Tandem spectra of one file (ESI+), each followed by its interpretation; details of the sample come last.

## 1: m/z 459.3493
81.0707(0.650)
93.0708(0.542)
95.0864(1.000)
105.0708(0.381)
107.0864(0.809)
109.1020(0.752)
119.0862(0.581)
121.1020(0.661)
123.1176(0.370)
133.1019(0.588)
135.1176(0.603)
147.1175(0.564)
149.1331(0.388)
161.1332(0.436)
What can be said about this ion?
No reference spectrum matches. Formula: undetermined. Low-mass fragments fit 119.0862 C9H11+, 109.1020 C8H13+, 107.0864 C8H11+, 105.0708 C8H9+, 95.0864 C7H11+, 81.0707 C6H9+. Elutes at 7.6 min.

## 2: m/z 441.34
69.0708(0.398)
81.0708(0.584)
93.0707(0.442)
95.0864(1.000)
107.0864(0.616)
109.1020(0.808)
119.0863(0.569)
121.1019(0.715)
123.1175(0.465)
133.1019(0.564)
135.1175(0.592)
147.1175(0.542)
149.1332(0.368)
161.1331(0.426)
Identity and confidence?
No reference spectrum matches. Formula: undetermined. Low-mass fragments fit 119.0863 C9H11+, 109.1020 C8H13+, 107.0864 C8H11+, 95.0864 C7H11+, 93.0707 C7H9+. Elutes at 7.6 min.

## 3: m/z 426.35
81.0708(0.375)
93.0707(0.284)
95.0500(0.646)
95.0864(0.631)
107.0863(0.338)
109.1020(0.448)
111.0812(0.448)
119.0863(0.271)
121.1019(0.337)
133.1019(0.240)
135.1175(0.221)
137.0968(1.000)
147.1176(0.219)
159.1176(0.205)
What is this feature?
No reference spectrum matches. Formula: undetermined. Low-mass fragments fit 137.0968 C9H13O+, 119.0863 C9H11+, 111.0812 C7H11O+, 109.1020 C8H13+, 107.0863 C8H11+, 95.0864 C7H11+, 95.0500 C6H7O+, 93.0707 C7H9+. Elutes at 7.6 min.

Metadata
Source: Euphorbiaceae
Mass spectrometer: Q-Exactive Plus
Preparation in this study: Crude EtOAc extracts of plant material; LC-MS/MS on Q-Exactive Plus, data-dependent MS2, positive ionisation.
Study design: Crude ethyl acetate extracts of many endemic New Caledonian Euphorbiaceae plant specimens were profiled by untargeted LC-MS/MS for biodiversity and natural product discovery. Each run is a different specimen extract.
Setting: New Caledonia
Extract: ethyl acetate
Material: plant crude extract
Method: Q-Exactive Plus, ddMS2, positive mode
Title: New Caledonian Euphorbiaceae part2
Repository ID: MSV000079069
